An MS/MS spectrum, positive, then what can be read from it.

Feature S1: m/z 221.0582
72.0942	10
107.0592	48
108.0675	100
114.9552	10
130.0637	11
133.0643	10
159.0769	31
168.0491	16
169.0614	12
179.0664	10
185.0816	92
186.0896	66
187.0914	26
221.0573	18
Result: Likely formula C10H9ClN4 ([M+H]+, ion C10H10ClN4+). tR 0.5 min.
Fragment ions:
221.0573 = C10H10ClN4+ precursor
185.0816 = C10H9N4+ (loss of HCl)
130.0637 = C9H8N+ (loss of CH2ClN3)
107.0592 = C6H7N2+ (loss of C4H3ClN2)
Candidates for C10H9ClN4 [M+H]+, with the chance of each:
Cc1cc2cc3n(c2nn1)N=C(Cl)CC3 (21%)
4-N-(6-chloropyrazin-2-yl)benzene-1,4-diamine, Nc1ccc(Nc2cncc(Cl)n2)cc1 (3%)
other (76%)

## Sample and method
Sample origin: Homo sapiens
MS platform: maXis
Material: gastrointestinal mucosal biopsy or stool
Method: organic extract, maXis
Study: Human dataset
MassIVE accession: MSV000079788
